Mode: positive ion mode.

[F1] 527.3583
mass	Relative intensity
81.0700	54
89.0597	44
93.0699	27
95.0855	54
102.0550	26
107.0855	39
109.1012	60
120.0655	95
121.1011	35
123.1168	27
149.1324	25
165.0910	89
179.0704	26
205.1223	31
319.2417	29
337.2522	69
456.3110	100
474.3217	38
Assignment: Tentative composition C30H47N4O4+. This ion alone may not settle the call. (p = 0.79). RT 4.4 min.
Assigned peaks: 81.0700 C6H9+; 93.0699 C7H9+; 95.0855 C7H11+; 102.0550 C4H8NO2+; 107.0855 C8H11+; 109.1012 C8H13+; 120.0655 C4H10NO3+; 123.1168 C9H15+; 149.1324 C11H17+; 165.0910 C10H13O2+; 179.0704 C10H11O3+; 205.1223 C13H17O2+; 319.2417 C24H31+; 337.2522 C24H33O+ loss of C6H14N4O3; 456.3110 C28H42NO4+ loss of C2H5N3; 474.3217 C26H42N4O4+•

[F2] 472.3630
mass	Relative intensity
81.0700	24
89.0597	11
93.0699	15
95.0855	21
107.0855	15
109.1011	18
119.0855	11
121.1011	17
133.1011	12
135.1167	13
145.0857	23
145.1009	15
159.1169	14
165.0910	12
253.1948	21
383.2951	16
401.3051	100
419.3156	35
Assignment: C26H50NO6+; most likely C26H46O6 as [M+NH4]+. No structure assigned. (p = 0.86). RT 4.4 min.
Possible structures for C26H46O6 [M+NH4]+ (probability): 27-Norcholestanehexol, CC(CCC(O)C(O)CO)C1CCC2C3C(O)CC4CC(O)CCC4(C)C3CC(O)C12C (0.44); other (0.56)
Assigned peaks: 81.0700 C6H9+; 93.0699 C7H9+; 95.0855 C7H11+; 107.0855 C8H11+; 109.1011 C8H13+; 119.0855 C9H11+; 135.1167 C10H15+; 145.0857 C7H13O3+; 145.1009 C11H13+; 159.1169 C12H15+; 165.0910 C10H13O2+; 253.1948 C19H25+; 383.2951 C26H39O2+ loss of H11NO4; 401.3051 C26H41O3+ loss of H9NO3; 419.3156 C26H43O4+ loss of 2 H2O + NH3

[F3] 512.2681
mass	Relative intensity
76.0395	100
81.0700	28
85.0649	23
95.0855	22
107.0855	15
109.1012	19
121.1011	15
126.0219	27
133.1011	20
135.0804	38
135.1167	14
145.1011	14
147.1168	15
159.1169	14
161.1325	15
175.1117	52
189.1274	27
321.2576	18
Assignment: Tentative composition C26H42NO7S+. A better scan would help confirm this. (p = 0.68). RT 4.4 min.
Possible structures (probability): CC(CCC(=O)NCC(=O)O)C1CCC2C3CC=C4CC(OS(=O)(=O)O)CCC4(C)C3CCC12C as [M+H]+ (0.17); CC(CCC(=O)NCC(=O)O)C1CCC2C3C(O)CC4CC(OS(=O)(=O)O)CCC4(C)C3CCC12C as [M+H-H2O]+ (0.03); other (0.80)
Assigned peaks: 76.0395 C2H6NO2+; 81.0700 C6H9+; 85.0649 C5H9O+; 95.0855 C7H11+; 107.0855 C8H11+; 109.1012 C8H13+; 126.0219 C2H8NO3S+; 135.0804 C9H11O+; 135.1167 C10H15+; 145.1011 C11H13+; 147.1168 C11H15+; 159.1169 C12H15+; 161.1325 C12H17+; 175.1117 C12H15O+; 189.1274 C13H17O+; 321.2576 C24H33+ loss of C2H9NO7S

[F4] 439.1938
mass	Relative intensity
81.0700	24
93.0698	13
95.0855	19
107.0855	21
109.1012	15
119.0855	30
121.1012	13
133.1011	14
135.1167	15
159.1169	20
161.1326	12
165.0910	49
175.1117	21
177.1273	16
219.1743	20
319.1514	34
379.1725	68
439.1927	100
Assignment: Losses from the precursor: C2H4O2 to 379.1725. By mass alone: 161.1326 C12H17+, 159.1169 C12H15+, 135.1167 C10H15+, 119.0855 C9H11+, 109.1012 C8H13+, 107.0855 C8H11+, 95.0855 C7H11+, 93.0698 C7H9+, 81.0700 C6H9+. RT 4.6 min.

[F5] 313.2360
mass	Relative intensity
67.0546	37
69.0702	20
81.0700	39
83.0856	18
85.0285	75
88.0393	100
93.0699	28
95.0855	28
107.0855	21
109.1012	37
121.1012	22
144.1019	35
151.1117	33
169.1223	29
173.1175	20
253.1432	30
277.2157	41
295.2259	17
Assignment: C18H33O4+; most likely C18H32O4 as [M+H]+. No structure assigned. (p = 0.70). RT 4.4 min.
Assigned peaks: 67.0546 C5H7+; 69.0702 C5H9+; 81.0700 C6H9+; 83.0856 C6H11+; 85.0285 C4H5O2+; 93.0699 C7H9+; 95.0855 C7H11+; 107.0855 C8H11+; 109.1012 C8H13+; 151.1117 C10H15O+ loss of C8H18O3; 169.1223 C10H17O2+ loss of C8H16O2; 173.1175 C9H17O3+ loss of C9H16O; 277.2157 C18H29O2+ loss of 2 H2O; 295.2259 C18H31O3+ loss of H2O

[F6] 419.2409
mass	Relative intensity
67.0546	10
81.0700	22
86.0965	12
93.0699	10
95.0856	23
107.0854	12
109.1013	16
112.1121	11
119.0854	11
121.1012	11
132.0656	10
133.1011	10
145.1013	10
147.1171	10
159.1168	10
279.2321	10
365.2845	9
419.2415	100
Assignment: By mass alone: 159.1168 C12H15+, 147.1171 C11H15+, 145.1013 C11H13+, 132.0656 C5H10NO3+, 119.0854 C9H11+, 112.1121 C7H14N+, 109.1013 C8H13+, 107.0854 C8H11+, 95.0856 C7H11+, 93.0699 C7H9+, 86.0965 C5H12N+, 81.0700 C6H9+, 67.0546 C5H7+. Commonly read as 86.0965 (leucine or isoleucine immonium), though other structures fit. RT 4.3 min.

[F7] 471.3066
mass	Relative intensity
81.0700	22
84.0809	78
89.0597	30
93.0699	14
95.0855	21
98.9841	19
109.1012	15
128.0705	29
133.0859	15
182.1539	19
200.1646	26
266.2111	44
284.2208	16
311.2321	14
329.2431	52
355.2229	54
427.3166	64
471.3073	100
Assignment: Losses from the precursor: CO2 to 427.3166. By mass alone: 109.1012 C8H13+, 95.0855 C7H11+, 93.0699 C7H9+, 89.0597 C4H9O2+, 84.0809 C5H10N+, 81.0700 C6H9+. Commonly read as 89.0597 (polyethylene glycol unit), 84.0809 (lysine or pipecolate immonium), though other structures fit. Tentative formulas, best first: C24H43N2O7+, score 0.32. RT 4.5 min.

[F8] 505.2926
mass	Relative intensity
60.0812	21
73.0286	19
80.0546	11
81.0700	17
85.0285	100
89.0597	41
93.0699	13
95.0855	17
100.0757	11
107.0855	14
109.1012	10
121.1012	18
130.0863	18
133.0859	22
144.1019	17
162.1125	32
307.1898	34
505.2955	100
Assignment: Tentative composition C30H42NaO5+. This ion alone may not settle the call. (p = 0.66). RT 4.4 min.
Assigned peaks: 73.0286 C3H5O2+; 81.0700 C6H9+; 85.0285 C4H5O2+; 93.0699 C7H9+; 95.0855 C7H11+; 107.0855 C8H11+; 109.1012 C8H13+; 307.1898 C18H27O4+ loss of C12H15NaO; 505.2955 C30H42NaO5+ precursor

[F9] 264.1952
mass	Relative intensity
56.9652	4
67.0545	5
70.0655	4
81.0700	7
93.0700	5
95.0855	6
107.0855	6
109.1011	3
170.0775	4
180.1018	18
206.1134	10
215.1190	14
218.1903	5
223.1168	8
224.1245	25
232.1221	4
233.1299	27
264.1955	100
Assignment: Tentative composition C16H26NO2+. RT 4.4 min.

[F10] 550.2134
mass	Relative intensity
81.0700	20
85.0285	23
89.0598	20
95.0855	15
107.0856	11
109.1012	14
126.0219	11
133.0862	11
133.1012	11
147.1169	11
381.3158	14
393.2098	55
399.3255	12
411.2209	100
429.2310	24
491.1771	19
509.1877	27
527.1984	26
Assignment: By mass alone: 147.1169 C11H15+, 109.1012 C8H13+, 107.0856 C8H11+, 95.0855 C7H11+, 89.0598 C4H9O2+, 85.0285 C4H5O2+, 81.0700 C6H9+. Commonly read as 89.0598 (polyethylene glycol unit), though other structures fit. RT 4.4 min.

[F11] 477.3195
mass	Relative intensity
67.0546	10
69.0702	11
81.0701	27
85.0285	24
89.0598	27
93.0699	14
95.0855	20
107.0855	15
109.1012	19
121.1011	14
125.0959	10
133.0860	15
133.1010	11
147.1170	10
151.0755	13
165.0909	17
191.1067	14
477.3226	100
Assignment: By mass alone: 147.1170 C11H15+, 109.1012 C8H13+, 107.0855 C8H11+, 95.0855 C7H11+, 93.0699 C7H9+, 89.0598 C4H9O2+, 85.0285 C4H5O2+, 81.0701 C6H9+, 69.0702 C5H9+, 67.0546 C5H7+. Commonly read as 89.0598 (polyethylene glycol unit), though other structures fit. RT 4.4 min.

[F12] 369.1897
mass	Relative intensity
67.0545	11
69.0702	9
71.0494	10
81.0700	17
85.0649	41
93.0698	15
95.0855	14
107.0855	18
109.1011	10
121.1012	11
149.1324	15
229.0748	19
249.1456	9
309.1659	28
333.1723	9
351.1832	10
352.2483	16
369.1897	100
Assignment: By mass alone: 149.1324 C11H17+, 109.1011 C8H13+, 107.0855 C8H11+, 95.0855 C7H11+, 93.0698 C7H9+, 85.0649 C5H9O+, 81.0700 C6H9+, 71.0494 C4H7O+, 69.0702 C5H9+, 67.0545 C5H7+. RT 4.4 min.

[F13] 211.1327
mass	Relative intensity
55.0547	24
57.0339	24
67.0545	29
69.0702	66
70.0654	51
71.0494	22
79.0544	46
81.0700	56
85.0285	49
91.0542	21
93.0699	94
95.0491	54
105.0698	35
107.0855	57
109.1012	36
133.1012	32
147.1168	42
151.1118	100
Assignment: Losses from the precursor: C2H4O2 to 151.1118, CH2O2 + H2O to 147.1168. By mass alone: 151.1118 C10H15O+, 147.1168 C11H15+, 109.1012 C8H13+, 107.0855 C8H11+, 105.0698 C8H9+, 95.0491 C6H7O+, 93.0699 C7H9+, 91.0542 C7H7+, 85.0285 C4H5O2+, 81.0700 C6H9+, 79.0544 C6H7+, 71.0494 C4H7O+, 69.0702 C5H9+, 67.0545 C5H7+, 57.0339 C3H5O+, 55.0547 C4H7+. Commonly read as 91.0542 (benzyl or tropylium), though other structures fit. RT 4.4 min.

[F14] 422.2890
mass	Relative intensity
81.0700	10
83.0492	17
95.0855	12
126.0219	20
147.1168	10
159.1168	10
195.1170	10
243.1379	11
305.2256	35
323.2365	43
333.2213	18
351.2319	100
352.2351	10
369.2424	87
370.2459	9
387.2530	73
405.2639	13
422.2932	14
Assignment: [M+NH4]+ of C24H36O5; a weak lead is 3a-7,12-diketo-cholanic-acid, CC(CCC(=O)O)C1CCC2C3C(=O)CC4CC(O)CCC4(C)C3CC(=O)C12C or something close to it. (p = 0.64). RT 4.4 min.
Possible structures for C24H36O5 [M+NH4]+ (probability): 3a-7,12-diketo-cholanic-acid, CC(CCC(=O)O)C1CCC2C3C(=O)CC4CC(O)CCC4(C)C3CC(=O)C12C (0.33); 3alpha-Hydroxy-1,7-dioxo-5beta-cholan-24-oic Acid, CC(CCC(=O)O)C1CCC2C3C(=O)CC4CC(O)CC(=O)C4(C)C3CCC12C (0.05); CC(CCC(=O)O)C1CCC2C3CC(=O)C4CC(=O)CCC4(C)C3CC(O)C12C (0.03); other (0.59)
Assigned peaks: 81.0700 C6H9+; 83.0492 C5H7O+; 95.0855 C7H11+; 147.1168 C11H15+; 159.1168 C12H15+; 195.1170 C15H15+; 305.2256 C23H29+ loss of CH11NO5; 323.2365 C23H31O+ loss of CH9NO4; 333.2213 C24H29O+ loss of H11NO4; 351.2319 C24H31O2+ loss of H9NO3; 369.2424 C24H33O3+ loss of 2 H2O + NH3; 387.2530 C24H35O4+ loss of H2O + NH3; 405.2639 C24H37O5+ loss of NH3; 422.2932 C24H40NO5+ precursor

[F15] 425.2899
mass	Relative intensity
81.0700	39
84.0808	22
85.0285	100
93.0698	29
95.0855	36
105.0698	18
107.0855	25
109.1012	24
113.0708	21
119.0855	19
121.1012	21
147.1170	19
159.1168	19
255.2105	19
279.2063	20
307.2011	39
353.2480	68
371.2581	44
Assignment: Losses from the precursor: 3 H2O to 371.2581. By mass alone: 159.1168 C12H15+, 147.1170 C11H15+, 119.0855 C9H11+, 113.0708 C5H9N2O+, 109.1012 C8H13+, 107.0855 C8H11+, 105.0698 C8H9+, 95.0855 C7H11+, 93.0698 C7H9+, 85.0285 C4H5O2+, 84.0808 C5H10N+, 81.0700 C6H9+. Commonly read as 84.0808 (lysine or pipecolate immonium), though other structures fit. RT 4.4 min.

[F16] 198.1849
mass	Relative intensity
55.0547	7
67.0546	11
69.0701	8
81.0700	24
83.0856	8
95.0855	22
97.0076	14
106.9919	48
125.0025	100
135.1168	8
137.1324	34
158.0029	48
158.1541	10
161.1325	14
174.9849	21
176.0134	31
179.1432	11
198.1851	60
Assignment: Tentative composition C12H24NO+. Some main peaks are unassigned, so the spectrum may be mixed. RT 4.6 min.

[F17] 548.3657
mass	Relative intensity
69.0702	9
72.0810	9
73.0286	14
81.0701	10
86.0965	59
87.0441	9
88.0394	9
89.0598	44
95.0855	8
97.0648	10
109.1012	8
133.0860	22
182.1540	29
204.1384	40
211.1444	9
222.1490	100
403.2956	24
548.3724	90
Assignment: By mass alone: 109.1012 C8H13+, 97.0648 C6H9O+, 95.0855 C7H11+, 89.0598 C4H9O2+, 88.0394 C3H6NO2+, 87.0441 C4H7O2+, 86.0965 C5H12N+, 81.0701 C6H9+, 73.0286 C3H5O2+, 72.0810 C4H10N+, 69.0702 C5H9+. Commonly read as 89.0598 (polyethylene glycol unit), 86.0965 (leucine or isoleucine immonium), though other structures fit. RT 4.5 min.

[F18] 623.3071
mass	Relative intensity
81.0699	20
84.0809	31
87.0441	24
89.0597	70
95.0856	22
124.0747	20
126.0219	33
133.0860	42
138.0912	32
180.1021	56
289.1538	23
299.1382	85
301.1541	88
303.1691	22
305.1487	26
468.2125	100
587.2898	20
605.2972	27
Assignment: C33H43N4O8+; most likely C33H42N4O8 as [M+H]+. No structure assigned. (p = 0.89). RT 4.5 min.
Assigned peaks: 81.0699 C6H9+; 84.0809 C5H10N+; 87.0441 C4H7O2+; 95.0856 C7H11+; 138.0912 C8H12NO+; 180.1021 C10H14NO2+; 289.1538 C16H21N2O3+; 299.1382 C17H19N2O3+; 301.1541 C17H21N2O3+; 303.1691 C17H23N2O3+; 305.1487 C16H21N2O4+; 468.2125 C25H30N3O6+ loss of C8H13NO2; 605.2972 C33H41N4O7+ loss of H2O

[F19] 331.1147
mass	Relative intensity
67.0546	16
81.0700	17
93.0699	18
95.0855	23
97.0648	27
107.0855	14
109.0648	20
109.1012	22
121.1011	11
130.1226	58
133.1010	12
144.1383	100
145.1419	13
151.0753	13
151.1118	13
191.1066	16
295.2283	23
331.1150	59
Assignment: Tentative composition C16H20NaO6+. (p = 0.86). RT 4.5 min.
Assigned peaks: 67.0546 C5H7+; 81.0700 C6H9+; 93.0699 C7H9+; 95.0855 C7H11+; 97.0648 C6H9O+; 107.0855 C8H11+; 109.0648 C7H9O+; 109.1012 C8H13+; 151.0753 C9H11O2+ loss of C7H9NaO4; 151.1118 C10H15O+ loss of C6H5NaO5; 191.1066 C12H15O2+ loss of C4H5NaO4; 331.1150 C16H20NaO6+ precursor

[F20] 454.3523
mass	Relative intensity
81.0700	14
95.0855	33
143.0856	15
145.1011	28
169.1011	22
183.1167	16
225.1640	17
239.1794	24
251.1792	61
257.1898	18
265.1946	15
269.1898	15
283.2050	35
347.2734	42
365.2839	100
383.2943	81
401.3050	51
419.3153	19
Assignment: C26H48NO5+; most likely C26H44O5 as [M+NH4]+. No structure assigned. (p = 0.90). RT 4.5 min.
Assigned peaks: 81.0700 C6H9+; 95.0855 C7H11+; 143.0856 C11H11+; 145.1011 C11H13+; 169.1011 C13H13+; 183.1167 C14H15+; 225.1640 C17H21+; 239.1794 C18H23+; 365.2839 C26H37O+ loss of H11NO4; 383.2943 C26H39O2+ loss of H9NO3; 401.3050 C26H41O3+ loss of 2 H2O + NH3; 419.3153 C26H43O4+ loss of H2O + NH3

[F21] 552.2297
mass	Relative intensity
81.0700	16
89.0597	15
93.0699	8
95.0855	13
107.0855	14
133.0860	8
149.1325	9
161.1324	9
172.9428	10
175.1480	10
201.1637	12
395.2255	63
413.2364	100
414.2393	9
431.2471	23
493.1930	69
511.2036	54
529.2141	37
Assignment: By mass alone: 161.1324 C12H17+, 149.1325 C11H17+, 107.0855 C8H11+, 95.0855 C7H11+, 93.0699 C7H9+, 89.0597 C4H9O2+, 81.0700 C6H9+. Commonly read as 89.0597 (polyethylene glycol unit), though other structures fit. RT 4.5 min.

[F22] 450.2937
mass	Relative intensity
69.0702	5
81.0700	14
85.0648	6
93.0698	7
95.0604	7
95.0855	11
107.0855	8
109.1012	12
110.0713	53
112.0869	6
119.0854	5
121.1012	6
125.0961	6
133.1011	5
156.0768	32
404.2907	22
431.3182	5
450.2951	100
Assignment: By mass alone: 125.0961 C8H13O+, 119.0854 C9H11+, 112.0869 C5H10N3+, 110.0713 C5H8N3+, 109.1012 C8H13+, 107.0855 C8H11+, 95.0855 C7H11+, 95.0604 C5H7N2+, 93.0698 C7H9+, 85.0648 C5H9O+, 81.0700 C6H9+, 69.0702 C5H9+. Commonly read as 110.0713 (histidine immonium), though other structures fit. Tentative formulas, best first: C24H40N3O5+, score 0.22. RT 4.4 min.

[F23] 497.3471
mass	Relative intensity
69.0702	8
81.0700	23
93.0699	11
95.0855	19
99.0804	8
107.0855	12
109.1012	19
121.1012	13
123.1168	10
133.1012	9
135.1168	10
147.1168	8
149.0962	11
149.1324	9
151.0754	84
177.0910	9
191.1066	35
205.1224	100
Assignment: C28H49O7+; most likely C28H48O7 as [M+H]+. No structure assigned. (p = 0.76). RT 4.5 min.
Assigned peaks: 69.0702 C5H9+; 81.0700 C6H9+; 93.0699 C7H9+; 95.0855 C7H11+; 99.0804 C6H11O+; 107.0855 C8H11+; 109.1012 C8H13+; 123.1168 C9H15+; 135.1168 C10H15+; 147.1168 C11H15+; 149.0962 C10H13O+; 149.1324 C11H17+; 151.0754 C9H11O2+; 177.0910 C11H13O2+; 191.1066 C12H15O2+; 205.1224 C13H17O2+

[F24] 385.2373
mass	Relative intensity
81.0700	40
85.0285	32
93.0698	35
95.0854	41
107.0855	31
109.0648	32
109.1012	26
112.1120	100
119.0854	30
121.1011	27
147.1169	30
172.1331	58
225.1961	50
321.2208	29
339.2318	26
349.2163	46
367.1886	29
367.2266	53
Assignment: Losses from the precursor: H2O to 367.2266, 2 H2O to 349.2163, CH2O2 to 339.2318, CH2O2 + H2O to 321.2208. By mass alone: 147.1169 C11H15+, 119.0854 C9H11+, 112.1120 C7H14N+, 109.1012 C8H13+, 109.0648 C7H9O+, 107.0855 C8H11+, 95.0854 C7H11+, 93.0698 C7H9+, 85.0285 C4H5O2+, 81.0700 C6H9+. RT 4.5 min.

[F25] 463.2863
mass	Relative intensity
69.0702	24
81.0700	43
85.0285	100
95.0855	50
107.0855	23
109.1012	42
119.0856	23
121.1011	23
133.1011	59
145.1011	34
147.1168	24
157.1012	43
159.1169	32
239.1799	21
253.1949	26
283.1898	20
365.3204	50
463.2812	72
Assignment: By mass alone: 159.1169 C12H15+, 157.1012 C12H13+, 147.1168 C11H15+, 145.1011 C11H13+, 119.0856 C9H11+, 109.1012 C8H13+, 107.0855 C8H11+, 95.0855 C7H11+, 85.0285 C4H5O2+, 81.0700 C6H9+, 69.0702 C5H9+. RT 4.5 min.

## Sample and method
Species: Homo sapiens
Mass spectrometer: Q Exactive
Study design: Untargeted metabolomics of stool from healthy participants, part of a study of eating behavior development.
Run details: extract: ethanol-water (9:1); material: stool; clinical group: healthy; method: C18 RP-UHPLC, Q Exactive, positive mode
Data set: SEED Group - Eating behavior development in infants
